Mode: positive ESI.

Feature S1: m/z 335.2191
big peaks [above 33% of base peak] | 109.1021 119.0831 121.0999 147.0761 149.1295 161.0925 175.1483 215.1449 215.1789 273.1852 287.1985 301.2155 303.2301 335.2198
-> Tentative composition C20H31O4+. Retention time: 139 s.

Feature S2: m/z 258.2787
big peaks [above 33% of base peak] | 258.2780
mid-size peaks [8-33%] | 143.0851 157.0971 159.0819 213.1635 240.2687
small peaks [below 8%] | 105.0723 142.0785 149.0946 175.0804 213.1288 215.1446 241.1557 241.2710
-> Tentative composition C16H36NO+. Retention time: 127 s.

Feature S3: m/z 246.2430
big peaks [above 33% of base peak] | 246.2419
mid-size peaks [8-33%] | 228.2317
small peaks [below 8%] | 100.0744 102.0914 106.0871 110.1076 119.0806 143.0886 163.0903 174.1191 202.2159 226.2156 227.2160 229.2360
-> Tentative composition C14H32NO2+. Retention time: 108 s.
Ranked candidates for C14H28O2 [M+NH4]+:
0.23 Myristic acid, CCCCCCCCCCCCCC(=O)O
0.77 not listed
Assigned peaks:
100.0744: C5H10NO+
102.0914: C5H12NO+
106.0871: C4H12NO2+
202.2159: C12H28NO+
228.2317: C14H30NO+
246.2419: C14H32NO2+ precursor

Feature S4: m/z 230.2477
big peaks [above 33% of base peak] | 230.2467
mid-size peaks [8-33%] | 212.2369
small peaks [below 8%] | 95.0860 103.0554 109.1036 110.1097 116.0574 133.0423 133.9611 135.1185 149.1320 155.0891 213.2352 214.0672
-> Tentative composition C14H32NO+. Retention time: 117 s.
Assigned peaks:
95.0860: C7H11+
212.2369: C14H30N+
230.2467: C14H32NO+ precursor

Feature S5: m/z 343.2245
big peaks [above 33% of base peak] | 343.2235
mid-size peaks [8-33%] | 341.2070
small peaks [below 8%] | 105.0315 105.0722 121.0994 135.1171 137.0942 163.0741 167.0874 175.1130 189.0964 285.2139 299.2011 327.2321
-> Tentative composition C20H32NaO3+. Retention time: 148 s.

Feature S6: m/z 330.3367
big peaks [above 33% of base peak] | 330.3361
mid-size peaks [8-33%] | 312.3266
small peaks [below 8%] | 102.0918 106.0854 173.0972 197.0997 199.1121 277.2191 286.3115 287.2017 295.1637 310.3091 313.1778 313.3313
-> Tentative composition C20H44NO2+. Retention time: 138 s.
Assigned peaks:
102.0918: C5H12NO+
106.0854: C4H12NO2+
286.3115: C18H40NO+
312.3266: C20H42NO+
330.3361: C20H44NO2+ precursor

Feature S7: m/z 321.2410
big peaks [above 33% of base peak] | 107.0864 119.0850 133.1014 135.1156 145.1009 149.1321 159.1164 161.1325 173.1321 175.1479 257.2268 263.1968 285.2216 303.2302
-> Likely formula C20H32O3 ([M+H]+, ion C20H33O3+). Retention time: 154 s.
Assigned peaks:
107.0864: C8H11+
119.0850: C9H11+
133.1014: C10H13+
135.1156: C10H15+
145.1009: C11H13+
149.1321: C11H17+
159.1164: C12H15+
161.1325: C12H17+
173.1321: C13H17+
175.1479: C13H19+
257.2268: C19H29+
285.2216: C20H29O+
303.2302: C20H31O2+

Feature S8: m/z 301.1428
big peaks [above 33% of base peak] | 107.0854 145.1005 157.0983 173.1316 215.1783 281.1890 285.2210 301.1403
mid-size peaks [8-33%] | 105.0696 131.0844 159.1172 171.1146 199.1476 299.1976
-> Formula: undetermined. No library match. Retention time: 157 s.

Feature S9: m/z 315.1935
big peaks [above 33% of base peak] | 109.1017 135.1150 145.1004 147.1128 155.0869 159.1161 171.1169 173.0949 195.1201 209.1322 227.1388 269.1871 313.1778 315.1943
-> Tentative composition C20H27O3+. This scan alone may not settle the call. Retention time: 136 s.
Assigned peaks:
109.1017: C8H13+
135.1150: C10H15+
145.1004: C11H13+
155.0869: C12H11+
159.1161: C12H15+
171.1169: C13H15+
173.0949: C12H13O+
209.1322: C16H17+
269.1871: C19H25O+
315.1943: C20H27O3+ precursor

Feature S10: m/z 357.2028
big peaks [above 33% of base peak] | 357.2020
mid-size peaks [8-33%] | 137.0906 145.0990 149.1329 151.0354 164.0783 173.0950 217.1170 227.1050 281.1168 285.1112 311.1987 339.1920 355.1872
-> Losses from the precursor: H2O to 339.1920, CH2O2 to 311.1987. Tentative formulas, best first: C17H29N2O6+ (95% of fragment height). The first would be C17H28N2O6 as [M+H]+. Assuming C17H29N2O6+: peaks explained: 339.1920 C17H27N2O5+, 311.1987 C16H27N2O4+, 285.1112 C12H17N2O6+, 217.1170 C9H17N2O4+, 173.0950 C12H13O+, 151.0354 C3H7N2O5+, 149.1329 C11H17+, 145.0990 C6H13N2O2+, 137.0906 C4H13N2O3+. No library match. Retention time: 133 s.

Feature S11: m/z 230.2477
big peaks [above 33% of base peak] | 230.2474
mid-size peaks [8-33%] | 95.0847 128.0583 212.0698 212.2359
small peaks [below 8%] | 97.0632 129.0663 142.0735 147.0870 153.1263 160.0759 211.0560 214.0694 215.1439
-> Tentative composition C14H32NO+. Retention time: 119 s.

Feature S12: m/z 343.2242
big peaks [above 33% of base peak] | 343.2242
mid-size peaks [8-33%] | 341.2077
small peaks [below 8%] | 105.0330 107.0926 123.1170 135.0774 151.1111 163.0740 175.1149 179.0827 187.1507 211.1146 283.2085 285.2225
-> The ion is C20H32NaO3+. Another ion of the same compound would help confirm this. Retention time: 150 s.

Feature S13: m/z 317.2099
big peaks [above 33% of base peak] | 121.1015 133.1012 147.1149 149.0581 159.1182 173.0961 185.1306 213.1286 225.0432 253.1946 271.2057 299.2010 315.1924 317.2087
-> Likely formula C20H28O3 ([M+H]+, ion C20H29O3+). Retention time: 140 s.
Assigned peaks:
121.1015: C9H13+
133.1012: C10H13+
149.0581: C9H9O2+
159.1182: C12H15+
173.0961: C12H13O+
185.1306: C14H17+
213.1286: C15H17O+
253.1946: C19H25+
271.2057: C19H27O+
299.2010: C20H27O2+
317.2087: C20H29O3+ precursor

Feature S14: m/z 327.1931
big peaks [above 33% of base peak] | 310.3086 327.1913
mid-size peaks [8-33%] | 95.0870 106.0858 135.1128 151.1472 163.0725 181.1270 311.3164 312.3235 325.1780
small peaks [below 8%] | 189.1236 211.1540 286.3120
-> The ion is C19H28NaO3+. Another ion of the same compound would help confirm this. Retention time: 139 s.

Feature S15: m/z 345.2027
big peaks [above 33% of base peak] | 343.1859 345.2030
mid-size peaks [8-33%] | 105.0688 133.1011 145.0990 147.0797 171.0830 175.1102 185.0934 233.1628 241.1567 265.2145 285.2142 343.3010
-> Tentative composition C19H30NaO4+. The call may need more than this one scan. Retention time: 131 s.

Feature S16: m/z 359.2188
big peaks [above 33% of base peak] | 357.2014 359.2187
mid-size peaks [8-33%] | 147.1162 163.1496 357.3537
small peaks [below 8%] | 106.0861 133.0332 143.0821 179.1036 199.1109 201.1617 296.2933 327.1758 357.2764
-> Tentative composition C20H32NaO4+. Retention time: 138 s.

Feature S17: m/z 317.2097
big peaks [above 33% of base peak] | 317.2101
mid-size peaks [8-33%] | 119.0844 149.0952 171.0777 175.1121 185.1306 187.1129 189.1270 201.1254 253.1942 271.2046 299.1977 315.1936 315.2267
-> Likely formula C20H28O3 ([M+H]+, ion C20H29O3+). Retention time: 145 s.
Ranked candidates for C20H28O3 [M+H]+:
0.15 CC(C)c1ccc2c(c1)C(O)CC1C(C)(C(=O)O)CCCC21C
0.03 7-oxo-13-epi-pimara-8,15-dien-18-oic acid, C=CC1(C)CCC2=C(C1)C(=O)CC1C(C)(C(=O)O)CCCC21C
0.82 not listed
Assigned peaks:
119.0844: C9H11+
149.0952: C10H13O+
175.1121: C12H15O+
185.1306: C14H17+
187.1129: C13H15O+
189.1270: C13H17O+
201.1254: C14H17O+
253.1942: C19H25+
271.2046: C19H27O+
299.1977: C20H27O2+
317.2101: C20H29O3+ precursor

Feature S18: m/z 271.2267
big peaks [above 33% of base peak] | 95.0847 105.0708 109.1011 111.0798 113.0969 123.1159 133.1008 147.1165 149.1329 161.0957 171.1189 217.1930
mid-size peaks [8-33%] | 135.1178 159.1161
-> Tentative composition C16H31O3+. Retention time: 149 s.
Assigned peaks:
95.0847: C7H11+
105.0708: C8H9+
109.1011: C8H13+
111.0798: C7H11O+
113.0969: C7H13O+
123.1159: C9H15+
133.1008: C10H13+
135.1178: C10H15+
147.1165: C11H15+
149.1329: C11H17+
217.1930: C16H25+

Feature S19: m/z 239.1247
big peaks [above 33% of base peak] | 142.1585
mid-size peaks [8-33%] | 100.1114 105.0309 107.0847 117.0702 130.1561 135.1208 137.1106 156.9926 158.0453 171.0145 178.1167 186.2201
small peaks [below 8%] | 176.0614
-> Losses from the precursor: C5H8O4 to 107.0847. By mass alone: 100.1114 C6H14N+. Formula: undetermined. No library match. Retention time: 109 s.

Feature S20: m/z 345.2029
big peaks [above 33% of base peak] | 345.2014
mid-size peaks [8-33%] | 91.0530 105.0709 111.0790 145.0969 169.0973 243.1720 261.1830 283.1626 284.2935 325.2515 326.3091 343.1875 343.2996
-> Formula: undetermined. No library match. Retention time: 132 s.

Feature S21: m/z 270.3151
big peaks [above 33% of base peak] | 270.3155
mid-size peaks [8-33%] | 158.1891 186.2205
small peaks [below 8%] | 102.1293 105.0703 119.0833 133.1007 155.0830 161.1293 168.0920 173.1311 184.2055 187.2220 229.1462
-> Tentative composition C18H40N+. Likely class: Organonitrogen compounds. Retention time: 131 s.
Assigned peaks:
102.1293: C6H16N+
158.1891: C10H24N+
184.2055: C12H26N+
186.2205: C12H28N+
270.3155: C18H40N+ precursor

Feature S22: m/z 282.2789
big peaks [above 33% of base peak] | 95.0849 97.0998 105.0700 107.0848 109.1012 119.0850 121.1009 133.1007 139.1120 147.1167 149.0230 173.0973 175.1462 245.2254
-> Tentative composition C18H36NO+. Retention time: 150 s.
Assigned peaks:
95.0849: C7H11+
97.0998: C7H13+
105.0700: C8H9+
107.0848: C8H11+
109.1012: C8H13+
119.0850: C9H11+
121.1009: C9H13+
133.1007: C10H13+
139.1120: C9H15O+
147.1167: C11H15+

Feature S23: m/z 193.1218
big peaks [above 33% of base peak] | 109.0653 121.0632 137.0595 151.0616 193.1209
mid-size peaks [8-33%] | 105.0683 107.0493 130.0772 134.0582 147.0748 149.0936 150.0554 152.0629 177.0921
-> Tentative composition C12H17O2+. Retention time: 129 s.

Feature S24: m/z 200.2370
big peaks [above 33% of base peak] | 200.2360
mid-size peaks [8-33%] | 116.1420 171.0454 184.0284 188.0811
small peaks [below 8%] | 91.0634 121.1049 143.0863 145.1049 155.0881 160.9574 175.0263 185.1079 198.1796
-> Tentative composition C13H30N+. Retention time: 109 s.

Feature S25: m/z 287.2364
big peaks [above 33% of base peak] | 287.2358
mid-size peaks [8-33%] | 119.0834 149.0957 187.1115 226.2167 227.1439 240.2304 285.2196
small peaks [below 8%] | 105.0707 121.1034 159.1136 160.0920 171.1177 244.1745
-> Tentative composition C20H31O+. Retention time: 116 s.

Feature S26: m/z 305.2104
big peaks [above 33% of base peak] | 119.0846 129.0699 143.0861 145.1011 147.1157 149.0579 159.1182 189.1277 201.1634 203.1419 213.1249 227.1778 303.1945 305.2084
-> Likely formula C19H28O3 ([M+H]+, ion C19H29O3+). Retention time: 140 s.
Assigned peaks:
119.0846: C9H11+
129.0699: C10H9+
143.0861: C11H11+
145.1011: C11H13+
147.1157: C11H15+
149.0579: C9H9O2+
159.1182: C12H15+
189.1277: C13H17O+
201.1634: C15H21+
203.1419: C14H19O+
227.1778: C17H23+
305.2084: C19H29O3+ precursor

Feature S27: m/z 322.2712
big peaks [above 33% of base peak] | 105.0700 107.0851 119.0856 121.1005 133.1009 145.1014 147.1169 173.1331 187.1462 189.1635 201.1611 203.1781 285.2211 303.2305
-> Likely formula C20H32O2 ([M+NH4]+, ion C20H36NO2+). Retention time: 150 s.
Assigned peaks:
105.0700: C8H9+
107.0851: C8H11+
119.0856: C9H11+
121.1005: C9H13+
133.1009: C10H13+
145.1014: C11H13+
147.1169: C11H15+
173.1331: C13H17+
189.1635: C14H21+
203.1781: C15H23+

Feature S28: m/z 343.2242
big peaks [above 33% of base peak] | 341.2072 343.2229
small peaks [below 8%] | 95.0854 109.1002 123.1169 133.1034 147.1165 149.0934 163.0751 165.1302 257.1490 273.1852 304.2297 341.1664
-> Tentative composition C20H32NaO3+. Retention time: 143 s.

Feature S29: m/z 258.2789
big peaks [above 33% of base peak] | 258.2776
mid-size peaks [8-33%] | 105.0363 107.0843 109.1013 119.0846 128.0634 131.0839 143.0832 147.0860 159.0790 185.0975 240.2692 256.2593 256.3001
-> Tentative composition C16H36NO+. This scan alone may not settle the call. Retention time: 129 s.

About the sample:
Organism: Homo sapiens
Instrument: maXis
Study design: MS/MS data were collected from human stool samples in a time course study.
Method: maXis instrument, MS/MS
Material: stool
Project: Human Stool Study from Human Stool
